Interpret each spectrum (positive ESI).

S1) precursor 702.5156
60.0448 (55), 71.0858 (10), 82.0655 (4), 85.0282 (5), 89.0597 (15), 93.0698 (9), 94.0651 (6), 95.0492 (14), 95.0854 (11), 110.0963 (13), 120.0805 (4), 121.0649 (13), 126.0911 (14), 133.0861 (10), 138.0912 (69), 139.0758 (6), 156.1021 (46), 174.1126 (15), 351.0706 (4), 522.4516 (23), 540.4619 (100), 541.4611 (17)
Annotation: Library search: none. Ranked ion formulas (unconfirmed): C38H72NO10+, score 0.52. Under C38H72NO10+: fragments: 541.4611 C36H61O3+, 540.4619 C32H62NO5+, 522.4516 C32H60NO4+, 174.1126 C8H16NO3+, 156.1021 C8H14NO2+, 139.0758 C8H11O2+, 138.0912 C8H12NO+, 126.0911 C7H12NO+, 121.0649 C8H9O+, 120.0805 C8H10N+, 110.0963 C7H12N+, 95.0854 C7H11+, 95.0492 C6H7O+, 94.0651 C6H8N+, 93.0698 C7H9+, 85.0282 C4H5O2+, 82.0655 C5H8N+, 71.0858 C5H11+, 60.0448 C2H6NO+. Neutral losses: C6H10O5 to 540.4619, C6H12O6 to 522.4516. RT = 8.4 min

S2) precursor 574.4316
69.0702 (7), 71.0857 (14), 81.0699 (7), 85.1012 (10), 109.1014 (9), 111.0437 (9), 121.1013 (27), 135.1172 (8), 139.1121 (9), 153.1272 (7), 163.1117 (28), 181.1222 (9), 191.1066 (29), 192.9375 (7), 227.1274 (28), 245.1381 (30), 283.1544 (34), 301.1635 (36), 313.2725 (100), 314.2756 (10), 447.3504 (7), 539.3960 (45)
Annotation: Ion formula probably C31H60NO8+. RT = 8.2 min.
Fragment ions: 539.3960 C31H55O7+ (loss of H2O + NH3); 313.2725 C19H37O3+; 301.1635 C15H25O6+; 283.1544 C15H23O5+; 245.1381 C12H21O5+; 227.1274 C12H19O4+; 191.1066 C12H15O2+; 181.1222 C11H17O2+; 163.1117 C11H15O+; 153.1272 C10H17O+; 139.1121 C9H15O+; 135.1172 C10H15+; 121.1013 C9H13+; 111.0437 C6H7O2+; 109.1014 C8H13+; 85.1012 C6H13+; 81.0699 C6H9+; 71.0857 C5H11+; 69.0702 C5H9+

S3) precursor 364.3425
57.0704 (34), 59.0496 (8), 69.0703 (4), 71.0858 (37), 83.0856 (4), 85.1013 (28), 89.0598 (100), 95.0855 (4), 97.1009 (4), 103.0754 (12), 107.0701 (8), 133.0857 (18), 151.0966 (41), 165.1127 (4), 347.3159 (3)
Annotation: [M+NH4]+ of C20H42O4; a weak lead is 2-[2-(2-tetradecoxyethoxy)ethoxy]ethanol, CCCCCCCCCCCCCCOCCOCCOCCO or something close to it. Likely class: Organooxygen compounds. Confidence 0.63. RT = 7.8 min.
Possible structures for C20H42O4 [M+NH4]+ (probability): 2-[2-(2-tetradecoxyethoxy)ethoxy]ethanol, CCCCCCCCCCCCCCOCCOCCOCCO, p=63%; other, p=37%
Fragment ions: 165.1127 C7H17O4+; 151.0966 C6H15O4+; 107.0701 C4H11O3+; 103.0754 C5H11O2+; 85.1013 C6H13+; 71.0858 C5H11+; 59.0496 C3H7O+; 57.0704 C4H9+

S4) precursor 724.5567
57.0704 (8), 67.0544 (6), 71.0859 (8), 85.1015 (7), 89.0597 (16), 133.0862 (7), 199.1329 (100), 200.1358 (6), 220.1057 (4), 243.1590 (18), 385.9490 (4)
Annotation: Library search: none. No formula scored well. Low-mass fragments fit 133.0862 C6H13O3+, 89.0597 C4H9O2+, 85.1015 C6H13+, 71.0859 C5H11+, 67.0544 C5H7+, 57.0704 C4H9+. Often a marker: 89.0597 (polyethylene glycol unit); isomers are possible. RT = 8.3 min

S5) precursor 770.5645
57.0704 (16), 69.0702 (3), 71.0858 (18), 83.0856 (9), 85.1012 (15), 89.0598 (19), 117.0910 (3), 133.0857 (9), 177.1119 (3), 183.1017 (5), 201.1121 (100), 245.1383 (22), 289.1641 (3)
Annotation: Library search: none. No formula scored well. Low-mass fragments fit 89.0598 C4H9O2+, 85.1012 C6H13+, 83.0856 C6H11+, 71.0858 C5H11+, 57.0704 C4H9+. Often a marker: 89.0598 (polyethylene glycol unit); isomers are possible. RT = 7.6 min

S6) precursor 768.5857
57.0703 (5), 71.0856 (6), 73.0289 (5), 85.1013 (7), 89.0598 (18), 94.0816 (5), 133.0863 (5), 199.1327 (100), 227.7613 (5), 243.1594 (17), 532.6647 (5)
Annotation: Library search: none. No formula scored well. Low-mass fragments fit 133.0863 C6H13O3+, 89.0598 C4H9O2+, 85.1013 C6H13+, 73.0289 C3H5O2+, 71.0856 C5H11+, 57.0703 C4H9+. Often a marker: 89.0598 (polyethylene glycol unit); isomers are possible. RT = 8.3 min

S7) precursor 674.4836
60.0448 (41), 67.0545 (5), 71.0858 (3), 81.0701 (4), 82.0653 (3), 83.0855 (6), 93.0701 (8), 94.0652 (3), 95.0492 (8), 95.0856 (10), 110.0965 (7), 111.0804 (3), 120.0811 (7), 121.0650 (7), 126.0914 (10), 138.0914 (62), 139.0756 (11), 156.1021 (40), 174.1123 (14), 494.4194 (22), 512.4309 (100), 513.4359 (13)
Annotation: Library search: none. Ranked ion formulas (unconfirmed): C36H68NO10+, score 0.76. Under C36H68NO10+: fragments: 512.4309 C30H58NO5+, 494.4194 C30H56NO4+, 174.1123 C8H16NO3+, 156.1021 C8H14NO2+, 139.0756 C8H11O2+, 121.0650 C8H9O+, 95.0856 C7H11+, 95.0492 C6H7O+, 93.0701 C7H9+, 83.0855 C6H11+, 67.0545 C5H7+. Neutral losses: C6H10O5 to 512.4309, C6H12O6 to 494.4194. RT = 7.7 min

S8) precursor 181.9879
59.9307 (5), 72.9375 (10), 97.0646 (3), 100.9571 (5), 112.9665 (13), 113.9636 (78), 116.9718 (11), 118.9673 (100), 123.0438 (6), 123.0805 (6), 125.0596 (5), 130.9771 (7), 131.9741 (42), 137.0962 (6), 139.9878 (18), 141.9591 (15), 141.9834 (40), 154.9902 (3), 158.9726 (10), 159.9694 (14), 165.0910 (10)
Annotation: Reads as inorganic or metal-containing ion. Confidence 0.80. RT = 7.9 min

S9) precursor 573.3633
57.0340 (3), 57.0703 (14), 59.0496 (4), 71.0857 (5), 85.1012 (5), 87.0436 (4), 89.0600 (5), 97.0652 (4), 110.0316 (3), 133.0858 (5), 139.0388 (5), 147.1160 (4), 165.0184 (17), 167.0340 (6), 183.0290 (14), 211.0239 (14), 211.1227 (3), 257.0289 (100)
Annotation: Ion formula probably C30H53O10+. This ion alone may not settle the call. Confidence 0.72. RT = 8.4 min.
Fragment ions: 257.0289 C10H9O8+; 211.0239 C9H7O6+; 183.0290 C8H7O5+; 167.0340 C8H7O4+; 165.0184 C8H5O4+; 139.0388 C7H7O3+; 133.0858 C6H13O3+; 97.0652 C6H9O+; 89.0600 C4H9O2+; 85.1012 C6H13+; 71.0857 C5H11+; 59.0496 C3H7O+; 57.0703 C4H9+

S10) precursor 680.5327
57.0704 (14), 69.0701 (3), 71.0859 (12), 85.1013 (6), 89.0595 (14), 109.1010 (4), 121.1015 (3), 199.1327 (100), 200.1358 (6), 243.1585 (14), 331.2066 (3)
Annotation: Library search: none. Ranked ion formulas (unconfirmed): C36H74NO10+, score 0.09. Low-mass fragments fit 89.0595 C4H9O2+, 85.1013 C6H13+, 71.0859 C5H11+, 57.0704 C4H9+. RT = 8.3 min

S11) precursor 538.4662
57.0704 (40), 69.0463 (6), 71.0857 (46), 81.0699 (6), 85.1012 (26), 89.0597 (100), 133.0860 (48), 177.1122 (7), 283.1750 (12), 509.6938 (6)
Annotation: [M+NH4]+ of C29H60O7; a weak lead is CCCCCCCCCCCCCCCCCOCCOCCOCCOCCOCCOCCO or something close to it. Likely class: Organooxygen compounds. Confidence 0.60. RT = 8.2 min.
Possible structures for C29H60O7 [M+NH4]+ (probability): CCCCCCCCCCCCCCCCCOCCOCCOCCOCCOCCOCCO, p=60%; other, p=40%
Fragment ions: 283.1750 C12H27O7+; 85.1012 C6H13+; 81.0699 C6H9+; 71.0857 C5H11+; 57.0704 C4H9+

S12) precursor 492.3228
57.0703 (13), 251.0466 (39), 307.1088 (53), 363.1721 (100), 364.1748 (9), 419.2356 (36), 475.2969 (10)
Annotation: Tentatively bis(2,4-ditert-butylphenyl) hydrogen phosphate, CC(C)(C)c1ccc(OP(=O)(O)Oc2ccc(C(C)(C)C)cc2C(C)(C)C)c(C(C)(C)C)c1 (C28H43O4P, [M+NH4]+). Likely class: Organic phosphoric acids and derivatives. Confidence 0.64. RT = 7.9 min.
Possible structures for C28H43O4P [M+NH4]+ (probability): bis(2,4-ditert-butylphenyl) hydrogen phosphate, CC(C)(C)c1ccc(OP(=O)(O)Oc2ccc(C(C)(C)C)cc2C(C)(C)C)c(C(C)(C)C)c1, p=64%; bis(2,6-ditert-butylphenyl) hydrogen phosphate, CC(C)(C)c1cccc(C(C)(C)C)c1OP(=O)(O)Oc1c(C(C)(C)C)cccc1C(C)(C)C, p=4%; bis(3,5-ditert-butylphenyl) hydrogen phosphate, CC(C)(C)c1cc(OP(=O)(O)Oc2cc(C(C)(C)C)cc(C(C)(C)C)c2)cc(C(C)(C)C)c1, p=3%; other, p=29%
Fragment ions: 475.2969 C28H44O4P+ (loss of NH3); 419.2356 C24H36O4P+ (loss of C4H11N); 363.1721 C20H28O4P+; 307.1088 C16H20O4P+; 251.0466 C12H12O4P+; 57.0703 C4H9+

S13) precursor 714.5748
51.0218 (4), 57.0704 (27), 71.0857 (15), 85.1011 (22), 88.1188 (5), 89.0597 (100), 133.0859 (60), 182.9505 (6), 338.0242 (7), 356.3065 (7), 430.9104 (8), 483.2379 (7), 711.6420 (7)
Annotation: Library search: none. No formula scored well. Low-mass fragments fit 133.0859 C6H13O3+, 89.0597 C4H9O2+, 85.1011 C6H13+, 71.0857 C5H11+, 57.0704 C4H9+. Often a marker: 133.0859 (polyethylene glycol unit), 89.0597 (polyethylene glycol unit); isomers are possible. RT = 8.1 min

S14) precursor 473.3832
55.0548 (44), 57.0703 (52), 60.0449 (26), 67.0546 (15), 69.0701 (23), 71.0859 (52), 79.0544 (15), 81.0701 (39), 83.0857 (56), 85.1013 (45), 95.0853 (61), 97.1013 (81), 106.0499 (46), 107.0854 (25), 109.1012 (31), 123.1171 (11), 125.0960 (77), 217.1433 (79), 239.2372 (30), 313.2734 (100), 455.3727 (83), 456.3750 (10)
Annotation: Ion formula probably C27H53O6+. RT = 8.3 min.
Fragment ions: 455.3727 C27H51O5+ (loss of H2O); 313.2734 C19H37O3+; 239.2372 C16H31O+; 217.1433 C11H21O4+; 125.0960 C8H13O+; 123.1171 C9H15+; 109.1012 C8H13+; 107.0854 C8H11+; 97.1013 C7H13+; 95.0853 C7H11+; 85.1013 C6H13+; 83.0857 C6H11+; 81.0701 C6H9+; 79.0544 C6H7+; 71.0859 C5H11+; 69.0701 C5H9+; 67.0546 C5H7+; 57.0703 C4H9+; 55.0548 C4H7+

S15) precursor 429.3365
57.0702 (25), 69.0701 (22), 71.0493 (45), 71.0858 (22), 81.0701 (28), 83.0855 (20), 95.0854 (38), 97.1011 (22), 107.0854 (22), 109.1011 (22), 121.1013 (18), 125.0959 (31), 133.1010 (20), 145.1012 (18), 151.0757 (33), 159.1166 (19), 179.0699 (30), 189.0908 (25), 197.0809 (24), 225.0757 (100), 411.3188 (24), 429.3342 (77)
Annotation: Ion formula C28H45O3+; adduct and structure open. Likely class: Steroids and steroid derivatives. Confidence 0.97. RT = 7.5 min.
Fragment ions: 429.3342 C28H45O3+ precursor; 189.0908 C12H13O2+; 179.0699 C10H11O3+; 159.1166 C12H15+; 151.0757 C9H11O2+; 145.1012 C11H13+; 133.1010 C10H13+; 125.0959 C8H13O+; 121.1013 C9H13+; 109.1011 C8H13+; 107.0854 C8H11+; 97.1011 C7H13+; 95.0854 C7H11+; 83.0855 C6H11+; 81.0701 C6H9+; 71.0858 C5H11+; 71.0493 C4H7O+; 69.0701 C5H9+; 57.0702 C4H9+

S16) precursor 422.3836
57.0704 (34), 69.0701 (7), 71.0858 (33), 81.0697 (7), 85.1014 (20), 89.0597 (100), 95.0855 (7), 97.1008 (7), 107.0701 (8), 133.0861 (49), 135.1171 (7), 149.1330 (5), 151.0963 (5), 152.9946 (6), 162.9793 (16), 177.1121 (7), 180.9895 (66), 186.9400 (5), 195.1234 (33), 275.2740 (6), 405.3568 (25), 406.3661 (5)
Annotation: Likely formula C23H48O5 ([M+NH4]+, ion C23H52NO5+). Confidence 0.77. RT = 8.1 min.
Possible structures for C23H48O5 [M+NH4]+ (probability): 2-[2-[2-(2-pentadecoxyethoxy)ethoxy]ethoxy]ethanol, CCCCCCCCCCCCCCCOCCOCCOCCOCCO, p=42%; other, p=58%
Fragment ions: 405.3568 C23H49O5+ (loss of NH3); 275.2740 C20H35+; 195.1234 C8H19O5+; 151.0963 C6H15O4+; 149.1330 C11H17+; 135.1171 C10H15+; 107.0701 C4H11O3+; 97.1008 C7H13+; 95.0855 C7H11+; 85.1014 C6H13+; 81.0697 C6H9+; 71.0858 C5H11+; 69.0701 C5H9+; 57.0704 C4H9+

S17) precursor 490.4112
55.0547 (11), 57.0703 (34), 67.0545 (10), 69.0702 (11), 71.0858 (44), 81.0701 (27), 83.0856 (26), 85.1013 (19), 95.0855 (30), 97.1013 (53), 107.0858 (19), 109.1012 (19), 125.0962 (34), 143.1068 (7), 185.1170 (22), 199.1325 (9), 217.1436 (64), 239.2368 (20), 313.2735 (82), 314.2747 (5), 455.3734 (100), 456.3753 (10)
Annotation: Ion formula probably C27H56NO6+. RT = 8.3 min.
Fragment ions: 455.3734 C27H51O5+ (loss of H2O + NH3); 313.2735 C19H37O3+; 239.2368 C16H31O+; 217.1436 C11H21O4+; 199.1325 C11H19O3+; 185.1170 C10H17O3+; 143.1068 C8H15O2+; 125.0962 C8H13O+; 109.1012 C8H13+; 107.0858 C8H11+; 97.1013 C7H13+; 95.0855 C7H11+; 85.1013 C6H13+; 83.0856 C6H11+; 81.0701 C6H9+; 71.0858 C5H11+; 69.0702 C5H9+; 67.0545 C5H7+; 57.0703 C4H9+; 55.0547 C4H7+

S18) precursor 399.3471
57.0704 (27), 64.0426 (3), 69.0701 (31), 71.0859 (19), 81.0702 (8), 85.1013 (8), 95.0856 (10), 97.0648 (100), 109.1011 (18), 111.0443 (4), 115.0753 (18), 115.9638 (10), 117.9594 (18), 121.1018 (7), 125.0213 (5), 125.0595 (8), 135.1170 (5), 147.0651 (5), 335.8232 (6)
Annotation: Likely formula C24H46O4 ([M+H]+, ion C24H47O4+). Confidence 0.81. RT = 8.2 min.
Fragment ions: 147.0651 C6H11O4+; 135.1170 C10H15+; 125.0595 C7H9O2+; 121.1018 C9H13+; 115.0753 C6H11O2+; 111.0443 C6H7O2+; 109.1011 C8H13+; 97.0648 C6H9O+; 95.0856 C7H11+; 85.1013 C6H13+; 81.0702 C6H9+; 71.0859 C5H11+; 69.0701 C5H9+; 57.0704 C4H9+

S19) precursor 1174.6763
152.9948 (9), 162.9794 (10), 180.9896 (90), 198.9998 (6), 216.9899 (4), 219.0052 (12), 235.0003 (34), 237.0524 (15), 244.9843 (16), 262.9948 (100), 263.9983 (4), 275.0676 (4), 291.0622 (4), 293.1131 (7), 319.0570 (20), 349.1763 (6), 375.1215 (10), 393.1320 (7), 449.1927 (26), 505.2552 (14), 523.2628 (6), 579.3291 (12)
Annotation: Likely formula C28H51O10P ([2M+NH4]+, ion C56H106NO20P2+). This ion alone may not settle the call. Confidence 0.79. RT = 7.8 min.
Fragment ions: 505.2552 C24H42O9P+; 449.1927 C20H34O9P+; 349.1763 C16H30O6P+; 319.0570 C12H16O8P+; 291.0622 C11H16O7P+; 262.9948 C8H8O8P+; 244.9843 C8H6O7P+; 237.0524 C8H14O6P+; 235.0003 C7H8O7P+; 219.0052 C7H8O6P+; 216.9899 C7H6O6P+; 198.9998 C4H8O7P+; 180.9896 C4H6O6P+; 162.9794 C4H4O5P+; 152.9948 C3H6O5P+

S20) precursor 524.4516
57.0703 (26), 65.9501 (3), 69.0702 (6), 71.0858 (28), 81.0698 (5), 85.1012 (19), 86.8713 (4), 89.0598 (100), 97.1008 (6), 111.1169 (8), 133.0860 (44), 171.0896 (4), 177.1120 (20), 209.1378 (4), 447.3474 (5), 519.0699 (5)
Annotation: [M+NH4]+ of C28H58O7; a weak lead is CCCCCCCCCCCCCCCCOCCOCCOCCOCCOCCOCCO or something close to it. Likely class: Organooxygen compounds. Confidence 0.65. RT = 8.4 min.
Possible structures for C28H58O7 [M+NH4]+ (probability): CCCCCCCCCCCCCCCCOCCOCCOCCOCCOCCOCCO, p=65%; other, p=35%
Fragment ions: 111.1169 C8H15+; 97.1008 C7H13+; 85.1012 C6H13+; 81.0698 C6H9+; 71.0858 C5H11+; 69.0702 C5H9+; 57.0703 C4H9+

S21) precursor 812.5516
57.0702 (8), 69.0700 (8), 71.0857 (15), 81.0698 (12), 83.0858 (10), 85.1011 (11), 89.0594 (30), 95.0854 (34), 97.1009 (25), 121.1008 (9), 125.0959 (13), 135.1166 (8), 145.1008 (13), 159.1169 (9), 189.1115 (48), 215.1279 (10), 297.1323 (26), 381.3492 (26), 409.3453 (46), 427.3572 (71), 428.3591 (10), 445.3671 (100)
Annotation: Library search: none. No formula scored well. Low-mass fragments fit 159.1169 C12H15+, 145.1008 C11H13+, 135.1166 C10H15+, 121.1008 C9H13+, 97.1009 C7H13+, 95.0854 C7H11+, 89.0594 C4H9O2+, 85.1011 C6H13+, 83.0858 C6H11+, 81.0698 C6H9+, 71.0857 C5H11+, 69.0700 C5H9+, 57.0702 C4H9+. Often a marker: 89.0594 (polyethylene glycol unit); isomers are possible. RT = 7.6 min

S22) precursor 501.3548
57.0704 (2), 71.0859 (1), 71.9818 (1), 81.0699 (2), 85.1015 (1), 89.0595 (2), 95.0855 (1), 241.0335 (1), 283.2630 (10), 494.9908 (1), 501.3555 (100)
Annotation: Likely formula C29H50O5 ([M+Na]+, ion C29H50NaO5+). This ion alone may not settle the call. Confidence 0.79. RT = 7.8 min.
Fragment ions: 501.3555 C29H50NaO5+ precursor; 283.2630 C18H35O2+; 95.0855 C7H11+; 85.1015 C6H13+; 81.0699 C6H9+; 71.0859 C5H11+; 57.0704 C4H9+

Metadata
Instrument: Q Exactive
Method: C18 RP-UHPLC Q Exactive positive
Run type: blank
Data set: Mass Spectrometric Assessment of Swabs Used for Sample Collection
Tags: Swab, metabolomics, GNPS, feces
